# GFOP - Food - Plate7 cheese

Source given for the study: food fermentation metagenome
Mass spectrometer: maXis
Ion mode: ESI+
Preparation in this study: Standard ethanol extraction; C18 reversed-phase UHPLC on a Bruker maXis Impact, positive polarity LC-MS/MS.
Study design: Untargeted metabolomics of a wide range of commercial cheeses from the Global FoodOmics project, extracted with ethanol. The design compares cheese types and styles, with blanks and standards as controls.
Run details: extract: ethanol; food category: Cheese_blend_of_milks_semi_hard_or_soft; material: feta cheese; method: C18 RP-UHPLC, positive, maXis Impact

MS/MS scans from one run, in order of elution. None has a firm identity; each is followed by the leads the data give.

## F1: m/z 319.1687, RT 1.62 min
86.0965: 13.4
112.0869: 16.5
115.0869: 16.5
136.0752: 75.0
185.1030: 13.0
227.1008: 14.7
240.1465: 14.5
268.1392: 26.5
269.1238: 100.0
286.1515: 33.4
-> By mass alone: 115.0869 C5H11N2O+, 86.0965 C5H12N+. Formula: undetermined. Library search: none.

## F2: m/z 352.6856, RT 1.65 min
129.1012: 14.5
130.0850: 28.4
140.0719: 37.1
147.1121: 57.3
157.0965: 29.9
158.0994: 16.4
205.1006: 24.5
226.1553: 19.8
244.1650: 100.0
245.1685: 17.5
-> By mass alone: 147.1121 C6H15N2O2+. Formula: undetermined. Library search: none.

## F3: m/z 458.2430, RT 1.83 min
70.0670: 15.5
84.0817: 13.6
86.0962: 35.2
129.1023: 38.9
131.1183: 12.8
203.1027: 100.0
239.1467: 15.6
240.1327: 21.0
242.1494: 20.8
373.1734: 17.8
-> By mass alone: 131.1183 C6H15N2O+, 129.1023 C6H13N2O+, 86.0962 C5H12N+. Formula: undetermined. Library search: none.

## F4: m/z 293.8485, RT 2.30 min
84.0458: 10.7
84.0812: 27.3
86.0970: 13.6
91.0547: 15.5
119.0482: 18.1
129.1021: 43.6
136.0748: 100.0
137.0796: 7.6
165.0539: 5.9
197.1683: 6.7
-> By mass alone: 91.0547 C7H7+, 86.0970 C5H12N+, 84.0812 C5H10N+. Formula: undetermined. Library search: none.

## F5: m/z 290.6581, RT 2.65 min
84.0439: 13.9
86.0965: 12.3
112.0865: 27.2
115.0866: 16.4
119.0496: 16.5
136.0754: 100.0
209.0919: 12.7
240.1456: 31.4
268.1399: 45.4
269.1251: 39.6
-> By mass alone: 86.0965 C5H12N+, 84.0439 C4H6NO+. Formula: undetermined. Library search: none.

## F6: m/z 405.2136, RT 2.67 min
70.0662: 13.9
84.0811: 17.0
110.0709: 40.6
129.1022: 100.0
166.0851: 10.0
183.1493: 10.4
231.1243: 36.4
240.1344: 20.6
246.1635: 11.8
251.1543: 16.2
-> By mass alone: 129.1022 C6H13N2O+, 110.0709 C5H8N3+, 84.0811 C5H10N+. Formula: undetermined. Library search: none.

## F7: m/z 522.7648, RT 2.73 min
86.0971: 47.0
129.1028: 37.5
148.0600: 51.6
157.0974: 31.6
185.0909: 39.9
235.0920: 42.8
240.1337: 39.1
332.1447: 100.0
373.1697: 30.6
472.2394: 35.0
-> By mass alone: 129.1028 C6H13N2O+, 86.0971 C5H12N+. Formula: undetermined. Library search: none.

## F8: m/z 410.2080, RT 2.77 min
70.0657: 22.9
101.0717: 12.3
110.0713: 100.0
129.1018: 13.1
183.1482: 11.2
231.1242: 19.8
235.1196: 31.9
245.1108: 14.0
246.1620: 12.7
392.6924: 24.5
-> By mass alone: 70.0657 C4H8N+. Formula: undetermined. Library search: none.

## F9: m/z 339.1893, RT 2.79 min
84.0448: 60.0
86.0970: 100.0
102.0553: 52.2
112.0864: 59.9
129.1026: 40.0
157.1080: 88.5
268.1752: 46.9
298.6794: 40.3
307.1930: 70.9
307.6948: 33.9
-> By mass alone: 129.1026 C6H13N2O+, 112.0864 C5H10N3+, 102.0553 C4H8NO2+, 86.0970 C5H12N+, 84.0448 C4H6NO+. Formula: undetermined. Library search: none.

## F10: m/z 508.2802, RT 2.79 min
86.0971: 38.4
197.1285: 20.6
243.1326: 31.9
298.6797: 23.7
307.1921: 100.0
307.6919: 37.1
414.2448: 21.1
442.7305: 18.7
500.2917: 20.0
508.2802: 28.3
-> By mass alone: 86.0971 C5H12N+. Formula: undetermined. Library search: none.

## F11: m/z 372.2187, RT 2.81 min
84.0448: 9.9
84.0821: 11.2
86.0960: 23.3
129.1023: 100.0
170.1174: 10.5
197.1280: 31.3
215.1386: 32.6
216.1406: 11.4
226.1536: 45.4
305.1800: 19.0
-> By mass alone: 170.1174 C9H16NO2+, 129.1023 C6H13N2O+, 86.0960 C5H12N+, 84.0448 C4H6NO+. Formula: undetermined. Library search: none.

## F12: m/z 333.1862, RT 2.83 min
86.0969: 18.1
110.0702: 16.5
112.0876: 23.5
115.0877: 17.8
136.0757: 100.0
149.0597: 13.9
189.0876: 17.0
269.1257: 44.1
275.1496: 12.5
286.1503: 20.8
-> By mass alone: 110.0702 C5H8N3+, 86.0969 C5H12N+. Formula: undetermined. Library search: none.

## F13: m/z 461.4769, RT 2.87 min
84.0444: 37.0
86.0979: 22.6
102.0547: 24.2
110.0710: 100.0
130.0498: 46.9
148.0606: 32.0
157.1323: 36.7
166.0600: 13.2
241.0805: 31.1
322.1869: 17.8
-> By mass alone: 130.0498 C5H8NO3+, 102.0547 C4H8NO2+, 84.0444 C4H6NO+. Formula: undetermined. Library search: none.

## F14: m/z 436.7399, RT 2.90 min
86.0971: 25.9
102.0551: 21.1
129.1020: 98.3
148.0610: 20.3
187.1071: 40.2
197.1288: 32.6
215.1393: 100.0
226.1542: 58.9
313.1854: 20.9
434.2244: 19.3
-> By mass alone: 102.0551 C4H8NO2+, 86.0971 C5H12N+. Formula: undetermined. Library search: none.

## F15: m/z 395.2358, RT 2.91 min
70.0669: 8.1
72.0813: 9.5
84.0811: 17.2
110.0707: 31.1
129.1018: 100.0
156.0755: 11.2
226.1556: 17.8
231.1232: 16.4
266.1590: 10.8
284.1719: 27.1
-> By mass alone: 156.0755 C6H10N3O2+, 110.0707 C5H8N3+, 84.0811 C5H10N+, 72.0813 C4H10N+. Formula: undetermined. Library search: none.

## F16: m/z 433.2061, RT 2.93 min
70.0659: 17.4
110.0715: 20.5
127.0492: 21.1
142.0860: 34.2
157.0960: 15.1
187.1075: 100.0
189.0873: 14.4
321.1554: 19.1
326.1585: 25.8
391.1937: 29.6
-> Precursor loses C2H2O to 391.1937. By mass alone: 127.0492 C5H7N2O2+, 70.0659 C4H8N+. Formula: undetermined. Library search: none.

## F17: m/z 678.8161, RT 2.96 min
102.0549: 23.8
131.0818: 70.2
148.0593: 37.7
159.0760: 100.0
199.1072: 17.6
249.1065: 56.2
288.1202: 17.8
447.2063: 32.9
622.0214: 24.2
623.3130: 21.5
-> By mass alone: 159.0760 C6H11N2O3+, 102.0549 C4H8NO2+. Formula: undetermined. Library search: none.

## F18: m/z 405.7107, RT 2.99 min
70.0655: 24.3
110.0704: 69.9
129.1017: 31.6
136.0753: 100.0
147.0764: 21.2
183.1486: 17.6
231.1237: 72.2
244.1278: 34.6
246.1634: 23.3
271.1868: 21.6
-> By mass alone: 110.0704 C5H8N3+, 70.0655 C4H8N+. Formula: undetermined. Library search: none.

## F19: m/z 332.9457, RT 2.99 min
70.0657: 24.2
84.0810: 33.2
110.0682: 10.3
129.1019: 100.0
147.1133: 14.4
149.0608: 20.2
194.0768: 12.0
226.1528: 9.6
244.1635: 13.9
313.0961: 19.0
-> By mass alone: 84.0810 C5H10N+, 70.0657 C4H8N+. Formula: undetermined. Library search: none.

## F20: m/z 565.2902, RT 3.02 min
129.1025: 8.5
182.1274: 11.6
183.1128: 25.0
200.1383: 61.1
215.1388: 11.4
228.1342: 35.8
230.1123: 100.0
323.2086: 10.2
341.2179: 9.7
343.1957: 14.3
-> By mass alone: 129.1025 C6H13N2O+. Formula: undetermined. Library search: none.

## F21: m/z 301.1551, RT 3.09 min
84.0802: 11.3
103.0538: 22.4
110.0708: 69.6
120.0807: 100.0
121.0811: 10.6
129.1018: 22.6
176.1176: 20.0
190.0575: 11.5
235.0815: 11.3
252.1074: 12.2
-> Ion C17H21N2O3+, likely [M+H]+ of C17H20N2O3; structure open. Likely class: Carboxylic acids and derivatives. Estimated probability 0.80.
Fragment ions: 84.0802 C5H10N+; 103.0538 C8H7+; 120.0807 C8H10N+; 129.1018 C6H13N2O+

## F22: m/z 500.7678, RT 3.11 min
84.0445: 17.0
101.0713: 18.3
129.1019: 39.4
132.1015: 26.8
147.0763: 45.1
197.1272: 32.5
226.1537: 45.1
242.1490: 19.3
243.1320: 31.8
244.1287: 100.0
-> By mass alone: 101.0713 C4H9N2O+, 84.0445 C4H6NO+. Formula: undetermined. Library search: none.

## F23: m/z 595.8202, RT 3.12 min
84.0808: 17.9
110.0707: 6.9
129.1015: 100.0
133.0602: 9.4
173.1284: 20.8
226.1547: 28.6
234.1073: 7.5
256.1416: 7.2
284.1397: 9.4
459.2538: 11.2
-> By mass alone: 110.0707 C5H8N3+, 84.0808 C5H10N+. Formula: undetermined. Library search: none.

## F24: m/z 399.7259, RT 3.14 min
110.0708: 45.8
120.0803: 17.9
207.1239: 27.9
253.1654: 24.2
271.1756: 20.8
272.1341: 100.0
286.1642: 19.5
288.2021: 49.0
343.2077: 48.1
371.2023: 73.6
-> By mass alone: 120.0803 C8H10N+, 110.0708 C5H8N3+. Formula: undetermined. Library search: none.

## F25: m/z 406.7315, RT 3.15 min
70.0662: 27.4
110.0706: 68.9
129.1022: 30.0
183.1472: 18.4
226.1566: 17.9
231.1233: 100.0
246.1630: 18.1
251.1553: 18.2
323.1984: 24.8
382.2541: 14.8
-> By mass alone: 129.1022 C6H13N2O+, 110.0706 C5H8N3+. Formula: undetermined. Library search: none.

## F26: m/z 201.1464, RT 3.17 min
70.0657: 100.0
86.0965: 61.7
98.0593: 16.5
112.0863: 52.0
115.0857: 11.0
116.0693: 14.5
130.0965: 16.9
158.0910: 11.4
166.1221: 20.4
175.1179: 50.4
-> By mass alone: 130.0965 C5H12N3O+, 112.0863 C5H10N3+. Formula: undetermined. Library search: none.

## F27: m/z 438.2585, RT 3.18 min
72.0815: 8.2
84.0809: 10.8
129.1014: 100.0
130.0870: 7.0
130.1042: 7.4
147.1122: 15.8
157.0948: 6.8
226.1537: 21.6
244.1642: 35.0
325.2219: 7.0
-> By mass alone: 147.1122 C6H15N2O2+, 84.0809 C5H10N+, 72.0815 C4H10N+. Formula: undetermined. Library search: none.

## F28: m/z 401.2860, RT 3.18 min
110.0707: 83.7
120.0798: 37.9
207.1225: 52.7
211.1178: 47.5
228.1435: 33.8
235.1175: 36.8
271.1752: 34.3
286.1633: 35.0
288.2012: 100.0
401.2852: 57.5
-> By mass alone: 120.0798 C8H10N+, 110.0707 C5H8N3+. Formula: undetermined. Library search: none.

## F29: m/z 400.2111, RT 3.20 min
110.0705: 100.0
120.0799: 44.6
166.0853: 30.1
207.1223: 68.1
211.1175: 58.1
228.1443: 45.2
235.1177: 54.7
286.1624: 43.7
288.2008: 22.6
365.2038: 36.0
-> By mass alone: 120.0799 C8H10N+, 110.0705 C5H8N3+. Formula: undetermined. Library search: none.

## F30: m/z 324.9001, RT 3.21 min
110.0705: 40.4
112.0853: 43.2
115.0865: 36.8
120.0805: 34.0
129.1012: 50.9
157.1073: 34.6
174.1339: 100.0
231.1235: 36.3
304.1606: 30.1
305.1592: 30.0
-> By mass alone: 120.0805 C8H10N+, 115.0865 C5H11N2O+, 110.0705 C5H8N3+. Formula: undetermined. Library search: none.

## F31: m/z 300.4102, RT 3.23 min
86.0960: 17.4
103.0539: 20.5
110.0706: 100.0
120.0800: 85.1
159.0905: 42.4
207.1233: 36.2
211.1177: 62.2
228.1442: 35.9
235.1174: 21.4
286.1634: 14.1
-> By mass alone: 86.0960 C5H12N+. Formula: undetermined. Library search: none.

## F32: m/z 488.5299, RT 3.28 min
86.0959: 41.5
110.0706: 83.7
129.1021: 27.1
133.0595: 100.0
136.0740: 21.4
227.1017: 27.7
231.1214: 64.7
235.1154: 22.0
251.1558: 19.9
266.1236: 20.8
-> By mass alone: 110.0706 C5H8N3+, 86.0959 C5H12N+. Formula: undetermined. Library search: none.

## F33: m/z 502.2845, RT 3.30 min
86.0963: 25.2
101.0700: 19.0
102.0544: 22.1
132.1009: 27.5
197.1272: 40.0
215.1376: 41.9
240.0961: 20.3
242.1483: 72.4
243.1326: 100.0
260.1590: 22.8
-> By mass alone: 102.0544 C4H8NO2+, 101.0700 C4H9N2O+, 86.0963 C5H12N+. Formula: undetermined. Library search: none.

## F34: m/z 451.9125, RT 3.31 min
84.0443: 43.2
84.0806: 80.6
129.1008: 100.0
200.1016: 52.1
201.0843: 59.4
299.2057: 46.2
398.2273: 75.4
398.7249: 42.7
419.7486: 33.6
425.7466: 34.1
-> By mass alone: 84.0806 C5H10N+, 84.0443 C4H6NO+. Formula: undetermined. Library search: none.
